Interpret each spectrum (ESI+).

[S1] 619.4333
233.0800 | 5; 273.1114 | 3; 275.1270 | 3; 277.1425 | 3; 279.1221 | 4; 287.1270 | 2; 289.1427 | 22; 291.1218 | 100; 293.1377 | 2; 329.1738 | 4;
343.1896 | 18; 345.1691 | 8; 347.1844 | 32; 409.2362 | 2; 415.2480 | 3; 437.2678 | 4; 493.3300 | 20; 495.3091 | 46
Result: Candidate ion formulas, none certain: C40H59O5+ (score 0.68, explains 100%). If right, neutral C40H58O5, [M+H]+. If C40H59O5+: main product ions: 495.3091 C31H43O5+, 493.3300 C32H45O4+, 347.1844 C20H27O5+, 345.1691 C20H25O5+, 343.1896 C21H27O4+, 329.1738 C20H25O4+, 291.1218 C16H19O5+, 289.1427 C17H21O4+, 233.0800 C13H13O4+. Retention time: 9.5 min.

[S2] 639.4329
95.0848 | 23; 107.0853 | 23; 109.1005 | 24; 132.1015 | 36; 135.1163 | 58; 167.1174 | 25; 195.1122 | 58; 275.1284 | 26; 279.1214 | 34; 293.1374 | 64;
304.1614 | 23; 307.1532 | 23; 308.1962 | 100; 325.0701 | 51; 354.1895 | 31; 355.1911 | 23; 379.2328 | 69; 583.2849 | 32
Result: Candidate ion formulas, none certain: C31H64N2O9P+ (score 0.09, explains 91%). Small ions: 167.1174 C9H15N2O+, 135.1163 C10H15+, 132.1015 C6H14NO2+, 109.1005 C8H13+, 107.0853 C8H11+, 95.0848 C7H11+. Retention time: 9.5 min.

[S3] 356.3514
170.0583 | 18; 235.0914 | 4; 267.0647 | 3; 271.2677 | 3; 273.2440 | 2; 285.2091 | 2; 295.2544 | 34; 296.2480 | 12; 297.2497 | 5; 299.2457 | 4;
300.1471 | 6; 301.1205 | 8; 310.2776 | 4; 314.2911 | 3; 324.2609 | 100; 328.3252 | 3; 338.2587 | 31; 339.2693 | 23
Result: Best ion formula, uncertain: C22H46NO2+. Retention time: 9.4 min.

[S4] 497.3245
104.1065 | 85; 135.1166 | 28 "C10H15+"; 184.0730 | 19 "C9H12O4+•"; 221.0801 | 37 "C12H13O4+"; 235.0955 | 26 "C13H15O4+"; 289.1425 | 27 "C17H21O4+"; 291.1580 | 48 "C17H23O4+"; 293.1375 | 27 "C16H21O5+"; 355.1898 | 34 "C22H27O4+ (C9H18O lost)"; 357.2048 | 36 "C22H29O4+ (C9H16O lost)";
361.1990 | 31 "C21H29O5+ (C10H16 lost)"; 373.1991 | 35 "C22H29O5+ (C9H16 lost)"; 395.2549 | 22 "C26H35O3+ (C5H10O2 lost)"; 411.2509 | 19 "C26H35O4+ (C5H10O lost)"; 423.2521 | 26 "C27H35O4+ (C4H10O lost)"; 441.2627 | 39 "C27H37O5+ (C4H8 lost)"; 479.3138 | 35 "C31H43O4+ (H2O lost)"; 497.3252 | 100 "C31H45O5+ precursor"
Result: Ion formula C31H45O5+; adduct and structure open. (p = 0.92). Retention time: 9.1 min.

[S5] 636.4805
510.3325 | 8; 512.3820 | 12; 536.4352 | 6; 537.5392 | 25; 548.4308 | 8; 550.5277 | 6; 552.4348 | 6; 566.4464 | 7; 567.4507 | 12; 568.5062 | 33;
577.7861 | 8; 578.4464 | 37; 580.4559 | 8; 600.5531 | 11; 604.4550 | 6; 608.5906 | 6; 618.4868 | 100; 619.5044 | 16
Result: Best ion formula, uncertain: C37H66NO7+. This scan alone may not settle the call. Retention time: 9.3 min.

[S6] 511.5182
95.0852 | 4 "C7H11+"; 99.0434 | 9 "C5H7O2+"; 109.1011 | 4; 121.1008 | 3; 133.1010 | 4 "C10H13+"; 135.1169 | 4 "C10H15+"; 239.0912 | 6; 256.2630 | 100 "C16H34NO+"; 289.1422 | 5; 291.1238 | 4;
307.1180 | 3; 307.1529 | 8; 409.2360 | 4; 427.2458 | 5; 437.2289 | 4; 455.2409 | 4; 467.3227 | 3; 493.2906 | 8
Result: Best ion formula, uncertain: C32H67N2O2+. (p = 0.64). Retention time: 9.5 min.

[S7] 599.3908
109.1007 | 26 "C8H13+"; 133.1008 | 35 "C10H13+"; 135.1165 | 36 "C10H15+"; 275.1285 | 25; 289.1422 | 31 "C17H21O4+"; 291.1577 | 31 "C17H23O4+"; 293.1376 | 71 "C16H21O5+"; 307.1529 | 100 "C17H23O5+"; 311.1466 | 32 "C16H23O6+"; 321.1072 | 37;
343.1898 | 28 "C21H27O4+"; 355.1895 | 33 "C22H27O4+"; 361.2000 | 38 "C21H29O5+"; 373.1992 | 33 "C22H29O5+"; 513.3208 | 34 "C31H45O6+ (C5H10O lost)"; 531.3328 | 25; 581.3864 | 36; 599.3951 | 78 "C36H55O7+ precursor"
Result: Likely formula C36H54O7 ([M+H]+, ion C36H55O7+). Class: Prenol lipids. (p = 0.88). Retention time: 9.3 min.

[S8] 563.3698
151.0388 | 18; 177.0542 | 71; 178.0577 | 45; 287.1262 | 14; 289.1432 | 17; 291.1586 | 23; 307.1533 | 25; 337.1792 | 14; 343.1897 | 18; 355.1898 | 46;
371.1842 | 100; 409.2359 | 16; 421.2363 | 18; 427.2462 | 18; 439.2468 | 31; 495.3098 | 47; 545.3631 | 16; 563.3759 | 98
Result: Candidate ion formulas, none certain: C36H51O5+ (score 0.89, explains 90%). If C36H51O5+: peaks explained: 545.3631 C36H49O4+, 495.3098 C31H43O5+, 439.2468 C27H35O5+, 427.2462 C26H35O5+, 421.2363 C27H33O4+, 409.2359 C26H33O4+, 371.1842 C22H27O5+, 355.1898 C22H27O4+, 343.1897 C21H27O4+, 337.1792 C22H25O3+, 307.1533 C17H23O5+, 291.1586 C17H23O4+, 289.1432 C17H21O4+, 287.1262 C17H19O4+, 177.0542 C10H9O3+, 151.0388 C8H7O3+. Retention time: 9.2 min.

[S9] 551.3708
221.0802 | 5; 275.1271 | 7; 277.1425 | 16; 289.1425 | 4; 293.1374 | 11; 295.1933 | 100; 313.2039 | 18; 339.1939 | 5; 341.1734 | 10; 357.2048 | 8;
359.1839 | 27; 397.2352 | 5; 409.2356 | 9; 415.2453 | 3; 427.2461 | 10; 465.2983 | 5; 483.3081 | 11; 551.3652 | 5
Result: Best ion formula, uncertain: C35H51O5+. Retention time: 9.3 min.

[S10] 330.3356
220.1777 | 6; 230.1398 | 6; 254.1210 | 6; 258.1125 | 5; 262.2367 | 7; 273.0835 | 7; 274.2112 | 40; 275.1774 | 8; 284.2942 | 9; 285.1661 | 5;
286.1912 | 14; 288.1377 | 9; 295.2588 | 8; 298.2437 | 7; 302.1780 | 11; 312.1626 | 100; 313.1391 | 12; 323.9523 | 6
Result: Best ion formula, uncertain: C20H44NO2+. Retention time: 9.5 min.

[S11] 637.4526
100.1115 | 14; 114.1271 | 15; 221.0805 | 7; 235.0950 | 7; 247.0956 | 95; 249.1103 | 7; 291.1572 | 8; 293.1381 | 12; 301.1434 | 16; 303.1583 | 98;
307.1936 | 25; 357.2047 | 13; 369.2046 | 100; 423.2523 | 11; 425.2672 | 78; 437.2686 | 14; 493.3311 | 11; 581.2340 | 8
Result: Small ions: 114.1271 C7H16N+, 100.1115 C6H14N+. Retention time: 9.3 min.

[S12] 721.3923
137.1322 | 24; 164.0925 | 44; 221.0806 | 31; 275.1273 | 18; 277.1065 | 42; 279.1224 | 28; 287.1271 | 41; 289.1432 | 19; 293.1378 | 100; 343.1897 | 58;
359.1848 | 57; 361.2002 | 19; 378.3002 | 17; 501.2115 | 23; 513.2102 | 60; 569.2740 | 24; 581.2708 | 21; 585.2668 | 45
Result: Candidate ion formulas, none certain: C42H57O10+ (score 0.65, explains 91%). If right, neutral C42H56O10, [M+H]+. If C42H57O10+: fragments: 585.2668 C32H41O10+, 581.2708 C33H41O9+, 569.2740 C32H41O9+, 513.2102 C28H33O9+, 501.2115 C27H33O9+, 361.2002 C21H29O5+, 359.1848 C21H27O5+, 343.1897 C21H27O4+, 293.1378 C16H21O5+, 289.1432 C17H21O4+, 287.1271 C17H19O4+, 279.1224 C15H19O5+, 277.1065 C15H17O5+, 275.1273 C16H19O4+, 221.0806 C12H13O4+, 137.1322 C10H17+. Retention time: 9.5 min.

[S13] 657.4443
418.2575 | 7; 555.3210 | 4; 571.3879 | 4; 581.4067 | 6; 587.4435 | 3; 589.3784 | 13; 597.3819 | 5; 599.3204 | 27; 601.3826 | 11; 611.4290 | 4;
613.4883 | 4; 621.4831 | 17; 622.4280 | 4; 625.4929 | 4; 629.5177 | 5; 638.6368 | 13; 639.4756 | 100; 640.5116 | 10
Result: Best ion formula, uncertain: C38H61N2O7+. This scan alone may not settle the call. Some main peaks are unassigned, so the spectrum may be mixed. Retention time: 9.4 min.

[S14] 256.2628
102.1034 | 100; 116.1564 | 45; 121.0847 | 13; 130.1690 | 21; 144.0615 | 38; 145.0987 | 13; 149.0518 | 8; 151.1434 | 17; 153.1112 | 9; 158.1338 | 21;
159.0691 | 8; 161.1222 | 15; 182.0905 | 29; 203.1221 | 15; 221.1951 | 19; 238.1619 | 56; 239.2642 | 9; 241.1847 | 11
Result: Best ion formula, uncertain: C16H34NO+. Some main peaks are unassigned, so the spectrum may be mixed. Retention time: 9.5 min.

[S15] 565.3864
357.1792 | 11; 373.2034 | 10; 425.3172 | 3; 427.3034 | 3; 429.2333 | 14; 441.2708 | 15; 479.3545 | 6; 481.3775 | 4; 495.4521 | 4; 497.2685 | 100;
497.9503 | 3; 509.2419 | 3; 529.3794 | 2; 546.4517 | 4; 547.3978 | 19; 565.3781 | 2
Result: Best ion formula, uncertain: C36H53O5+. This scan alone may not settle the call. Some main peaks are unassigned, so the spectrum may be mixed. Retention time: 9.5 min.

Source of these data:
Source given for the study: soil microbial community
Acquired on: LTQ Orbitrap Velos Pro
Study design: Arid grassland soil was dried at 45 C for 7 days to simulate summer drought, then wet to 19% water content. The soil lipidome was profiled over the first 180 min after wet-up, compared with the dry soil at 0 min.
Sample: time: 30 min after wet-up; method: LC-MS/MS positive mode, reversed-phase lipidomics; material: arid grassland soil; treatment: rewetting with water to 19% gravimetric water
Title: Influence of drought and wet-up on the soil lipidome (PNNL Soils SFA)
Keywords: soil lipidomics, drought, wet-up
Repository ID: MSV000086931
